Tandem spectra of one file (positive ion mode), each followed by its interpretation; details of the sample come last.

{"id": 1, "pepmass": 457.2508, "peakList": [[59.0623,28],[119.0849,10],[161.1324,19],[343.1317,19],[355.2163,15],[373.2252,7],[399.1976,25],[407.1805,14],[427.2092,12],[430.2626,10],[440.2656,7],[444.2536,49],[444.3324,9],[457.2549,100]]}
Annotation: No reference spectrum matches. Formula: undetermined. Fragments with one fitting formula: 161.1324 C12H17+, 119.0849 C9H11+. Elutes at 61 s.

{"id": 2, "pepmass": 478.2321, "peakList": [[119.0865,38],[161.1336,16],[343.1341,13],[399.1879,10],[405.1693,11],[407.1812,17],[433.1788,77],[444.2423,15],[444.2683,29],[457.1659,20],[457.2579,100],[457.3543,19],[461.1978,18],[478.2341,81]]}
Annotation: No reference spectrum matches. Formula: undetermined. Neutral losses: H2S to 444.2423. Fragments with one fitting formula: 161.1336 C12H17+, 119.0865 C9H11+. Elutes at 61 s.

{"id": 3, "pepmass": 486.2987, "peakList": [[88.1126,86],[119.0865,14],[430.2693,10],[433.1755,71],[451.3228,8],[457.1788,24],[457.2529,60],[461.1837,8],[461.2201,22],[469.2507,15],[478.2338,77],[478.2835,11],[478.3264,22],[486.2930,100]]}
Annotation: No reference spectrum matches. Formula: undetermined. Fragments with one fitting formula: 119.0865 C9H11+, 88.1126 C5H14N+. Elutes at 61 s.

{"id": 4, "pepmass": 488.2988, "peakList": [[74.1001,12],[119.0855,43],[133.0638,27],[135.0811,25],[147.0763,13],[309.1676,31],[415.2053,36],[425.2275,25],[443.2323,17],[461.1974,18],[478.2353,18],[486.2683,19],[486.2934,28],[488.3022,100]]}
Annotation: Tentative composition C26H43NNaO6+. Elutes at 62 s.

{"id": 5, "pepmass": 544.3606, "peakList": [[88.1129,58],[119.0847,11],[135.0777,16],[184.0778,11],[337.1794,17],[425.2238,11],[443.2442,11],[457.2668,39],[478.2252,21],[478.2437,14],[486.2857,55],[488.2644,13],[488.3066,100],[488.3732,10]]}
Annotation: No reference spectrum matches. Formula: undetermined. Fragments with one fitting formula: 88.1129 C5H14N+. Elutes at 62 s.

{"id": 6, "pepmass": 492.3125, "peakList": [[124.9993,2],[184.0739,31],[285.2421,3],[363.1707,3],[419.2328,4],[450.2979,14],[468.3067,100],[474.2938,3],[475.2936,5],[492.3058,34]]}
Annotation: Tentative composition C24H47NO7P+. Elutes at 63 s.

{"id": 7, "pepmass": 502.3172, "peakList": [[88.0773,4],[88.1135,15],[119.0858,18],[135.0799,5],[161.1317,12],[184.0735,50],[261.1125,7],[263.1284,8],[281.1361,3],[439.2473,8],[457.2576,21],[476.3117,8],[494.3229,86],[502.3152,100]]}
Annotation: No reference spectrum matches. Formula: undetermined. Neutral losses: C2H7N to 457.2576. Fragments with one fitting formula: 119.0858 C9H11+. Elutes at 63 s.

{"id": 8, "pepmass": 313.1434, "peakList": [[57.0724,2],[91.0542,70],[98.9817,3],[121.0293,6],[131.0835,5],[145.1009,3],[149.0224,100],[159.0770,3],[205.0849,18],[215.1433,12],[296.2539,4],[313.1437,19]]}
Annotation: Likely Benzyl butyl phthalate, CCCCOC(=O)c1ccccc1C(=O)OCc1ccccc1 or a close isomer (C19H20O4, [M+H]+). Estimated probability 0.80. Elutes at 65 s.
Peaks: 91.0542 = C7H7+; 121.0293 = C7H5O2+; 149.0224 = C8H5O3+; 205.0849 = C12H13O3+; 215.1433 = C15H19O+; 313.1437 = precursor
Structure candidates for C19H20O4 [M+H]+, most likely first: Benzyl butyl phthalate, CCCCOC(=O)c1ccccc1C(=O)OCc1ccccc1, p=0.44; something else, p=0.56

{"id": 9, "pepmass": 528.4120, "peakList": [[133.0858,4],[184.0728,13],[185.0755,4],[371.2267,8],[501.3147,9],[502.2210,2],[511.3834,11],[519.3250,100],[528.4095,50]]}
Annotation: Tentative composition C26H58NO9+. This scan alone may not settle the call. Some main peaks are unassigned, so the spectrum may be mixed. Elutes at 66 s.

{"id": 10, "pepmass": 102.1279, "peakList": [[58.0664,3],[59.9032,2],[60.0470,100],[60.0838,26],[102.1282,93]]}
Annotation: Tentative composition C6H16N+. Elutes at 67 s.

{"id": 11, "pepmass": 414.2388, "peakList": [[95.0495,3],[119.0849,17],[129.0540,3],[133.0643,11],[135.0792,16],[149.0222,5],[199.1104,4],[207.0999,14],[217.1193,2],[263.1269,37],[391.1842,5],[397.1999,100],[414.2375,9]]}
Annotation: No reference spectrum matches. Candidate ion formulas, none certain: C23H32N3O4+ 0.31. Fragments with one fitting formula: 119.0849 C9H11+. Elutes at 68 s.

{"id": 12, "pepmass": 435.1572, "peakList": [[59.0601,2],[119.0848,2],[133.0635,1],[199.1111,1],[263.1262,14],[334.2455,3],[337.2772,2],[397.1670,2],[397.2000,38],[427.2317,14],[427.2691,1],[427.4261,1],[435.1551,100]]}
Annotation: Tentative composition C24H28KO5+. This ion alone may not settle the call. Elutes at 68 s.

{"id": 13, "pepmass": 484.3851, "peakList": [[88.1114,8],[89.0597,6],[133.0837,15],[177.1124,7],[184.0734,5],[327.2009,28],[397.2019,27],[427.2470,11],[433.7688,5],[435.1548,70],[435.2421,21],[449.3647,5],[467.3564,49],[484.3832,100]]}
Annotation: Tentative composition C24H54NO8+. Elutes at 69 s.

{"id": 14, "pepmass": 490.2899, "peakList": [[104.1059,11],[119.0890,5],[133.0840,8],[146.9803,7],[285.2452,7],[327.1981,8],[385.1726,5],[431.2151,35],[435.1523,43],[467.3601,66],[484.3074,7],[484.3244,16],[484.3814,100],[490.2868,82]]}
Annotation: Tentative composition C22H46NNaO7P+. Some main peaks are unassigned, so the spectrum may be mixed. Elutes at 69 s.

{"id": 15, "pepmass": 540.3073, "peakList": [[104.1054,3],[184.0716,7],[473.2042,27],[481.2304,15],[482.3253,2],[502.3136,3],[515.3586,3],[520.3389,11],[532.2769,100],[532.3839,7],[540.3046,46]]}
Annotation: Tentative composition C26H48NNaO7P+. Some main peaks are unassigned, so the spectrum may be mixed. Elutes at 69 s.

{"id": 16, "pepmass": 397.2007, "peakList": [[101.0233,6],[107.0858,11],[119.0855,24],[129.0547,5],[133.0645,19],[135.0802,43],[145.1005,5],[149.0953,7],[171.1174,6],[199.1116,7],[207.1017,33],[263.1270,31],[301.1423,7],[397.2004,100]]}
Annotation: Tentative composition C24H29O5+. Estimated probability 0.58. Elutes at 70 s.
Peaks: 101.0233 = C4H5O3+; 107.0858 = C8H11+; 119.0855 = C9H11+; 129.0547 = C6H9O3+; 133.0645 = C9H9O+; 135.0802 = C9H11O+; 145.1005 = C11H13+; 149.0953 = C10H13O+; 171.1174 = C13H15+; 199.1116 = C14H15O+; 207.1017 = C12H15O3+; 263.1270 = C15H19O4+; 301.1423 = C18H21O4+; 397.2004 = precursor
Structure candidates for C24H30O6 [M+H-H2O]+, most likely first: Dimethyldibenzylidene sorbitol, Cc1ccc(C2OC3COC(c4ccc(C)c(C)c4)OC3C(C(O)CO)O2)cc1C, p=0.10; Cc1cc(C)cc(C2OC3COC(c4cc(C)cc(C)c4)OC3C(C(O)CO)O2)c1, p=0.03; something else, p=0.87

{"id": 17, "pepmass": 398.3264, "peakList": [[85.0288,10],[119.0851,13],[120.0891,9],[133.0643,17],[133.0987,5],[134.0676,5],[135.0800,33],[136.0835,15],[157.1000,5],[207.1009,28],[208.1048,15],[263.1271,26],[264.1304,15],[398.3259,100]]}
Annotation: Tentative composition C23H44NO4+. Estimated probability 0.57. Elutes at 71 s.
Peaks: 85.0288 = C4H5O2+; 119.0851 = C9H11+; 133.0643 = C9H9O+; 135.0800 = C9H11O+; 207.1009 = C12H15O3+; 398.3259 = precursor

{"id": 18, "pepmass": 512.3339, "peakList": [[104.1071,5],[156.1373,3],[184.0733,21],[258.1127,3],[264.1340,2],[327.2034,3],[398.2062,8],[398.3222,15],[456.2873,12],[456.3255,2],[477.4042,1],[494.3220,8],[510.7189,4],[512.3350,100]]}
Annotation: Tentatively the lipid LPC 16:0;O (C24H50NO8P, [M+H]+). Estimated probability 0.55. Elutes at 71 s.
Peaks: 104.1071 = C5H14NO+; 156.1373 = C9H18NO+; 184.0733 = C5H15NO4P+; 494.3220 = C24H49NO7P+; 512.3350 = precursor

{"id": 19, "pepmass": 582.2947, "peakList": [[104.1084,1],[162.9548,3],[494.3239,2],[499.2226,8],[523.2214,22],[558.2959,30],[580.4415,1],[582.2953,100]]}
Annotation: Ion formula C28H50KNO7P+; adduct and structure open. This ion alone may not settle the call. Estimated probability 0.91. Elutes at 72 s.
Peaks: 162.9548 = C2H5KO4P+; 499.2226 = C23H41KO7P+; 523.2214 = C25H41KO7P+; 582.2953 = precursor

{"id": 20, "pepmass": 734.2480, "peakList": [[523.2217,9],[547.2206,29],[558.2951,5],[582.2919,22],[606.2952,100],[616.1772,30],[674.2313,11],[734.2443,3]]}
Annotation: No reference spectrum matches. Candidate ion formulas, none certain: C35H44NO14S+ 0.09. Elutes at 72 s.

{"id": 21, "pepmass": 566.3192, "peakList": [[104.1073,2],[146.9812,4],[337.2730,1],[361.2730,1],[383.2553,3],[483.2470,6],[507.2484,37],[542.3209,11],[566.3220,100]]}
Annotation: C28H50NNaO7P+; most likely C28H50NO7P as [M+Na]+. No structure assigned. Likely class: Glycerophospholipids. Estimated probability 0.97. Elutes at 73 s.
Peaks: 104.1073 = C5H14NO+; 146.9812 = C2H5NaO4P+; 483.2470 = C23H41NaO7P+; 507.2484 = C25H41NaO7P+; 566.3220 = precursor

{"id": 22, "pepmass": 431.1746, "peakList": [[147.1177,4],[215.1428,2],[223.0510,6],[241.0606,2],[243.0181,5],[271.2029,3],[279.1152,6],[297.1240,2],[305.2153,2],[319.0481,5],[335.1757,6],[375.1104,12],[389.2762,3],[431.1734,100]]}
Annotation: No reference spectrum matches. Formula: undetermined. Neutral losses: C4H8 to 375.1104. Fragments with one fitting formula: 147.1177 C11H15+. Elutes at 86 s.

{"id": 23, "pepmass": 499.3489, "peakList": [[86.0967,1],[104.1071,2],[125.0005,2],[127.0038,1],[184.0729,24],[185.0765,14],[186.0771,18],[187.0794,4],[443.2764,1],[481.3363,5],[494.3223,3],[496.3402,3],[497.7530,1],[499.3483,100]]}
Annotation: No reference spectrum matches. Formula: undetermined. Neutral losses: H2O to 481.3363. Fragments with one fitting formula: 104.1071 C5H14NO+. Elutes at 91 s.

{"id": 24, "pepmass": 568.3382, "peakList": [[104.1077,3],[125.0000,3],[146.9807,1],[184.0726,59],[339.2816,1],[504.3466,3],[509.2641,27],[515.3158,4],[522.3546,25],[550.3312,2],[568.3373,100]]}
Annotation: Probably LPC 22:6, C30H50NO7P, as [M+H]+. Estimated probability 0.76. Elutes at 93 s.
Peaks: 104.1077 = C5H14NO+; 125.0000 = C2H6O4P+; 184.0726 = C5H15NO4P+; 509.2641 = C27H42O7P+; 568.3373 = precursor

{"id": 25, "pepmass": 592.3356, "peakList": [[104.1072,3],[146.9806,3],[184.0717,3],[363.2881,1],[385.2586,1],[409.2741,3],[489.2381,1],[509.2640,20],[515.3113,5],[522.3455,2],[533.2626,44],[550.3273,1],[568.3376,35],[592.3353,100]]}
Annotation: C30H52NNaO7P+; most likely C30H52NO7P as [M+Na]+. No structure assigned. Likely class: Glycerophospholipids. This scan alone may not settle the call. Estimated probability 0.72. Elutes at 94 s.
Peaks: 104.1072 = C5H14NO+; 533.2626 = C27H43NaO7P+; 592.3353 = precursor

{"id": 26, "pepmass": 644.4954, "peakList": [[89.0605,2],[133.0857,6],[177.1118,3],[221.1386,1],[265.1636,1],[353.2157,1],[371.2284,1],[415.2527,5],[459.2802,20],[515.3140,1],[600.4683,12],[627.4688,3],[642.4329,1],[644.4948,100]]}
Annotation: C32H70NO11+; most likely C32H66O11 as [M+NH4]+. No structure assigned. Estimated probability 0.80. Elutes at 94 s.
Peaks: 89.0605 = C4H9O2+; 133.0857 = C6H13O3+; 177.1118 = C8H17O4+; 221.1386 = C10H21O5+; 371.2284 = C16H35O9+; 415.2527 = C18H39O10+; 459.2802 = C20H43O11+; 627.4688 = C32H67O11+; 644.4948 = precursor
Structure candidates for C32H66O11 [M+NH4]+, most likely first: CCCCCCCCCCCCOCCOCCOCCOCCOCCOCCOCCOCCOCCOCCO, p=0.49; something else, p=0.51

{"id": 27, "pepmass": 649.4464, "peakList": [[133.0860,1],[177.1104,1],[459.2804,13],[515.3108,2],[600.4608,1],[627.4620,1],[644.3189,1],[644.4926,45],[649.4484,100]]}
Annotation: Tentative composition C32H66NaO11+. This ion alone may not settle the call. Elutes at 94 s.

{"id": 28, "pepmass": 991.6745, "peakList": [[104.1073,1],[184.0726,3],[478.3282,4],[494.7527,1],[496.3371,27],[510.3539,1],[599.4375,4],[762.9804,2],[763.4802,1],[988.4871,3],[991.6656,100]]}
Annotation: Tentative composition C48H101N2O14P2+. Likely class: Glycerophospholipids. Estimated probability 0.82. Elutes at 95 s.
Peaks: 184.0726 = C5H15NO4P+; 478.3282 = C24H49NO6P+; 510.3539 = C25H53NO7P+; 991.6656 = precursor

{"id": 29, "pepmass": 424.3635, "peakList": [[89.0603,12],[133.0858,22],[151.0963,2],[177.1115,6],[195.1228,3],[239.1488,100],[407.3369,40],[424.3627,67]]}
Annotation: Likely Laureth-5, CCCCCCCCCCCCOCCOCCOCCOCCOCCO or a close isomer (C22H46O6, [M+NH4]+). Likely class: Organooxygen compounds. Estimated probability 0.78. Elutes at 106 s.
Peaks: 239.1488 = C10H23O6+; 407.3369 = C22H47O6+; 424.3627 = precursor
Structure candidates for C22H46O6 [M+NH4]+, most likely first: Laureth-5, CCCCCCCCCCCCOCCOCCOCCOCCOCCO, p=0.78; CCCCCCCCCCC(C)OCCOCCOCCOCCOCCO, p=0.04; something else, p=0.18

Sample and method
Species: Mus musculus
Preparation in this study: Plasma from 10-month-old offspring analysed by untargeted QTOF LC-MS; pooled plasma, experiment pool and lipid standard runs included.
Time: 10 months
Treatment: maternal Mediterranean high-fat diet, no BPA
Material: plasma
Data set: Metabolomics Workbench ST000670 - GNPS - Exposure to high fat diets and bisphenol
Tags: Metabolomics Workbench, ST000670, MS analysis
